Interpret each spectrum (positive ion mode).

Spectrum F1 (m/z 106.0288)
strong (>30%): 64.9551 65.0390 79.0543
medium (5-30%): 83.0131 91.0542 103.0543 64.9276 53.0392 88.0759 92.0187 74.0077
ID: Low-mass fragments fit 53.0392 C4H5+. Formula: undetermined. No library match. RT = 276 s

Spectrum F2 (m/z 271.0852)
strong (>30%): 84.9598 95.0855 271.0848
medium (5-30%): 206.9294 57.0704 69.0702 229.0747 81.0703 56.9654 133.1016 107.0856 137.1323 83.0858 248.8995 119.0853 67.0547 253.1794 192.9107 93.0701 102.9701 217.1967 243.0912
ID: Precursor loses CO to 243.0912, C2H2O to 229.0747. Low-mass fragments fit 133.1016 C10H13+, 119.0853 C9H11+, 107.0856 C8H11+, 95.0855 C7H11+, 93.0701 C7H9+, 83.0858 C6H11+, 81.0703 C6H9+, 69.0702 C5H9+, 67.0547 C5H7+, 57.0704 C4H9+. Formula: undetermined. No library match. RT = 277 s

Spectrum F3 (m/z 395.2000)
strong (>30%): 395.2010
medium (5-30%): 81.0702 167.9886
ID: Likely formula C15H28N6O5 ([M+Na]+, ion C15H28N6NaO5+). Another ion of the same compound would help confirm this. Confidence 0.83. RT = 279 s.
Peak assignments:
- m/z 395.2010 C15H28N6NaO5+ (precursor)
- m/z 81.0702 C6H9+

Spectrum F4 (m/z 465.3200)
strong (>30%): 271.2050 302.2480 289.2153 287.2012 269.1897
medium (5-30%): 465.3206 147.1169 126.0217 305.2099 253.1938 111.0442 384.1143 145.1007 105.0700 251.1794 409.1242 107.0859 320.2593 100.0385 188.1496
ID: Tentative composition C27H45O6+. This spectrum alone may not be enough to confirm it. Confidence 0.61. RT = 281 s.
Peak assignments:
- m/z 465.3206 C27H45O6+ (precursor)
- m/z 305.2099 C19H29O3+
- m/z 289.2153 C19H29O2+
- m/z 287.2012 C19H27O2+
- m/z 271.2050 C19H27O+
- m/z 251.1794 C19H23+
- m/z 147.1169 C11H15+
- m/z 145.1007 C11H13+
- m/z 111.0442 C6H7O2+
- m/z 107.0859 C8H11+
- m/z 105.0700 C8H9+

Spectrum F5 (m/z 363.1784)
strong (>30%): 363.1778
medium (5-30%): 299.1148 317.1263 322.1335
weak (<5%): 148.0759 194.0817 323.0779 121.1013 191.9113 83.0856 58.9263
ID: Low-mass fragments fit 121.1013 C9H13+, 83.0856 C6H11+. Formula: undetermined. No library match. RT = 288 s

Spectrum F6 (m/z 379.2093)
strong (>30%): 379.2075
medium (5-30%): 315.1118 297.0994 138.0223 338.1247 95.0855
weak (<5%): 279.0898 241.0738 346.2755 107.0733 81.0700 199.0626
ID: Low-mass fragments fit 95.0855 C7H11+, 81.0700 C6H9+. Formula: undetermined. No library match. RT = 293 s

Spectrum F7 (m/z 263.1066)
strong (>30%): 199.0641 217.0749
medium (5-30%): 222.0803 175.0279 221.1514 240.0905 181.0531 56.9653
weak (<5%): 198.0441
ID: Tentative composition C18H15O2+. This spectrum alone may not be enough to confirm it. Much of the strong signal is not assigned to this ion. RT = 294 s

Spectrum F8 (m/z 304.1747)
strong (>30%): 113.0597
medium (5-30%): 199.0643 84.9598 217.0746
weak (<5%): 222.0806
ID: Tentatively C=C(C)C(=O)OCCOCCOCCOC(=O)C(=C)C (C14H22O6, [M+NH4]+). Confidence 0.59. RT = 296 s.
Possible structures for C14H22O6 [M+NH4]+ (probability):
- C=C(C)C(=O)OCCOCCOCCOC(=O)C(=C)C, p=0.59
- not listed, p=0.41
Peak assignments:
- m/z 113.0597 C6H9O2+

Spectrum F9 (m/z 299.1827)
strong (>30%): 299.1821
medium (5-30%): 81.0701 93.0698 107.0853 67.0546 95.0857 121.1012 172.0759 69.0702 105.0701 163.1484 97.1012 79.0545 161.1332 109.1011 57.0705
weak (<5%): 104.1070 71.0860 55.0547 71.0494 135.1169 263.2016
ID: Low-mass fragments fit 163.1484 C12H19+, 161.1332 C12H17+, 135.1169 C10H15+, 121.1012 C9H13+, 109.1011 C8H13+, 107.0853 C8H11+, 105.0701 C8H9+, 104.1070 C5H14NO+, 97.1012 C7H13+, 95.0857 C7H11+, 93.0698 C7H9+, 81.0701 C6H9+, 79.0545 C6H7+, 71.0860 C5H11+, 71.0494 C4H7O+, 69.0702 C5H9+, 67.0546 C5H7+, 57.0705 C4H9+, 55.0547 C4H7+. Often a marker: 104.1070 (choline); isomers are possible. Formula: undetermined. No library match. RT = 297 s

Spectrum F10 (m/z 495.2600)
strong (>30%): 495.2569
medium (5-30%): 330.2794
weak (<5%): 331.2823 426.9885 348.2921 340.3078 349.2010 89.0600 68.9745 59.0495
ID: Precursor loses C6H10O4 to 349.2010. Low-mass fragments fit 89.0600 C4H9O2+, 59.0495 C3H7O+. Often a marker: 89.0600 (polyethylene glycol unit); isomers are possible. Formula: undetermined. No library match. RT = 298 s

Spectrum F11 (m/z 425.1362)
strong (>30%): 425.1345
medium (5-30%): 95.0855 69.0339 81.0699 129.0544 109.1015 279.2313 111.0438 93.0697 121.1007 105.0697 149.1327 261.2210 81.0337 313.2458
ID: Likely formula C22H26O6 ([M+K]+, ion C22H26KO6+). Another ion of the same compound would help confirm this. Confidence 0.73. RT = 306 s.
Peak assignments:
- m/z 425.1345 C22H26KO6+ (precursor)
- m/z 149.1327 C11H17+
- m/z 129.0544 C6H9O3+
- m/z 121.1007 C9H13+
- m/z 111.0438 C6H7O2+
- m/z 109.1015 C8H13+
- m/z 105.0697 C8H9+
- m/z 95.0855 C7H11+
- m/z 93.0697 C7H9+
- m/z 81.0699 C6H9+
- m/z 81.0337 C5H5O+
- m/z 69.0339 C4H5O+

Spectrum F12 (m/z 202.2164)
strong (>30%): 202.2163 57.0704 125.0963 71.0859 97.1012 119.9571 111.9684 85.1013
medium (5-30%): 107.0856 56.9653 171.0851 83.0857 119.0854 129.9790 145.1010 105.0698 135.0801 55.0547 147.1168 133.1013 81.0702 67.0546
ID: Tentative composition C12H28NO+. RT = 311 s

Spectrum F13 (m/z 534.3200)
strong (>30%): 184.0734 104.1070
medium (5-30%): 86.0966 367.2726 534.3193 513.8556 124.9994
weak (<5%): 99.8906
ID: Likely the lipid PC 18:2 (C26H48NO8P, [M+H]+). Confidence 0.88. RT = 312 s.
Peak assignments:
- m/z 534.3193 C26H49NO8P+ (precursor)
- m/z 184.0734 C5H15NO4P+
- m/z 124.9994 C2H6O4P+
- m/z 104.1070 C5H14NO+
- m/z 86.0966 C5H12N+

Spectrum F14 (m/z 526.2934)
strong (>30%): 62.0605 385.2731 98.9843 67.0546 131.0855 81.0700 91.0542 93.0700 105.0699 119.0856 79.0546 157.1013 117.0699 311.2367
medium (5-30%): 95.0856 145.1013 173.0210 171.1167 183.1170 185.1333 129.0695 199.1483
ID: A weak lead: LPE 22:6, C27H44NO7P, [M+H]+. Confidence 0.67. RT = 319 s.
Peak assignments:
- m/z 385.2731 C25H37O3+
- m/z 311.2367 C22H31O+
- m/z 199.1483 C15H19+
- m/z 185.1333 C14H17+
- m/z 183.1170 C14H15+
- m/z 173.0210 C3H10O6P+
- m/z 171.1167 C13H15+
- m/z 157.1013 C12H13+
- m/z 145.1013 C11H13+
- m/z 131.0855 C10H11+
- m/z 129.0695 C10H9+
- m/z 119.0856 C9H11+
- m/z 117.0699 C9H9+
- m/z 105.0699 C8H9+
- m/z 98.9843 H4O4P+
- m/z 95.0856 C7H11+
- m/z 93.0700 C7H9+
- m/z 91.0542 C7H7+
- m/z 81.0700 C6H9+
- m/z 79.0546 C6H7+
- m/z 67.0546 C5H7+
- m/z 62.0605 C2H8NO+

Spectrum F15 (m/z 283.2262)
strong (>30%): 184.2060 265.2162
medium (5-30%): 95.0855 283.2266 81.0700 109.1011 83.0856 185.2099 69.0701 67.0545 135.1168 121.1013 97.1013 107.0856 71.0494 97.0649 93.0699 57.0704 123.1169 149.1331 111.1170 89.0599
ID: Ion formula C17H31O3+; adduct and structure open. Confidence 0.98. RT = 319 s.
Peak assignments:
- m/z 283.2266 C17H31O3+ (precursor)
- m/z 265.2162 C17H29O2+ loss of H2O
- m/z 149.1331 C11H17+
- m/z 135.1168 C10H15+
- m/z 123.1169 C9H15+
- m/z 121.1013 C9H13+
- m/z 111.1170 C8H15+
- m/z 109.1011 C8H13+
- m/z 107.0856 C8H11+
- m/z 97.1013 C7H13+
- m/z 97.0649 C6H9O+
- m/z 95.0855 C7H11+
- m/z 93.0699 C7H9+
- m/z 83.0856 C6H11+
- m/z 81.0700 C6H9+
- m/z 71.0494 C4H7O+
- m/z 69.0701 C5H9+
- m/z 67.0545 C5H7+
- m/z 57.0704 C4H9+

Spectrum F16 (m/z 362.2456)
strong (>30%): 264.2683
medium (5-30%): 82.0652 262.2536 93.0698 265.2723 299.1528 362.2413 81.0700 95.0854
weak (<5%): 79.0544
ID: Likely the lipid SPBP 18:1;O2 (C18H38NO5P, [M+H-H2O]+). Confidence 0.79. RT = 338 s.
Peak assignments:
- m/z 362.2413 C18H37NO4P+ (precursor)
- m/z 264.2683 C18H34N+ loss of H3PO4
- m/z 262.2536 C18H32N+ loss of H5O4P
- m/z 95.0854 C7H11+
- m/z 93.0698 C7H9+
- m/z 82.0652 C5H8N+
- m/z 81.0700 C6H9+
- m/z 79.0544 C6H7+

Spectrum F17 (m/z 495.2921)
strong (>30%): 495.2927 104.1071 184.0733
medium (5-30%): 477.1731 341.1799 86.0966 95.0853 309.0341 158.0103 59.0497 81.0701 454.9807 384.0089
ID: Low-mass fragments fit 104.1071 C5H14NO+, 95.0853 C7H11+, 86.0966 C5H12N+, 81.0701 C6H9+, 59.0497 C3H7O+. Often a marker: 104.1071 (choline); isomers are possible. Formula: undetermined. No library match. RT = 338 s

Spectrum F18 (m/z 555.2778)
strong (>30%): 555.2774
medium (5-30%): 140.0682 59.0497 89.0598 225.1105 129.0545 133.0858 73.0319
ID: Low-mass fragments fit 133.0858 C6H13O3+, 129.0545 C6H9O3+, 89.0598 C4H9O2+, 59.0497 C3H7O+. Often a marker: 133.0858 (polyethylene glycol unit), 89.0598 (polyethylene glycol unit); isomers are possible. Formula: undetermined. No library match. RT = 340 s

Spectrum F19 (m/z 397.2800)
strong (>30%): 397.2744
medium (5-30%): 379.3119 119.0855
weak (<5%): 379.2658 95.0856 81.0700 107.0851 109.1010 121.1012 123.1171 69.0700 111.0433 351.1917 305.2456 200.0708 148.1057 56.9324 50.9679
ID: Low-mass fragments fit 123.1171 C9H15+, 121.1012 C9H13+, 119.0855 C9H11+, 109.1010 C8H13+, 107.0851 C8H11+, 95.0856 C7H11+, 81.0700 C6H9+, 69.0700 C5H9+. Formula: undetermined. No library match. RT = 344 s

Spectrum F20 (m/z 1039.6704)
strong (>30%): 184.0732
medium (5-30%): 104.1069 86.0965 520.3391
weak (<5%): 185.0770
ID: Tentative composition C52H101N2O14P2+. Confidence 0.80. RT = 358 s.
Peak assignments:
- m/z 184.0732 C5H15NO4P+
- m/z 104.1069 C5H14NO+
- m/z 86.0965 C5H12N+

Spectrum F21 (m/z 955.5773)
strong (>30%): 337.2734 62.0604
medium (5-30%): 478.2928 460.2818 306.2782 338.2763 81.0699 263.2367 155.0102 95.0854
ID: Tentative composition C46H89N2O14P2+. Class: Glycerophospholipids. Confidence 0.83. RT = 361 s.
Peak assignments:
- m/z 478.2928 C23H45NO7P+
- m/z 460.2818 C23H43NO6P+
- m/z 337.2734 C21H37O3+
- m/z 306.2782 C20H36NO+
- m/z 263.2367 C18H31O+
- m/z 155.0102 C3H8O5P+
- m/z 95.0854 C7H11+
- m/z 81.0699 C6H9+
- m/z 62.0604 C2H8NO+

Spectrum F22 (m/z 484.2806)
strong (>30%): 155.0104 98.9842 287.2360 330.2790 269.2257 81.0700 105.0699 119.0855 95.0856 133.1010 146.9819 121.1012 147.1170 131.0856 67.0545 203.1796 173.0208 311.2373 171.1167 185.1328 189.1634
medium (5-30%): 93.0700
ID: Low-mass fragments fit 171.1167 C13H15+, 147.1170 C11H15+, 133.1010 C10H13+, 131.0856 C10H11+, 121.1012 C9H13+, 119.0855 C9H11+, 105.0699 C8H9+, 95.0856 C7H11+, 93.0700 C7H9+, 81.0700 C6H9+, 67.0545 C5H7+. Formula: undetermined. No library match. RT = 362 s

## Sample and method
Source: Mus musculus
Instrument: Q Exactive
Sample metadata: method: C18 reverse phase, positive mode, Q Exactive; treatment: control (no sleep deprivation); material: serum; health: healthy; strain: C57BL/6N; extract: methanol-water (4:1)
Study: ONR Primary - plasma
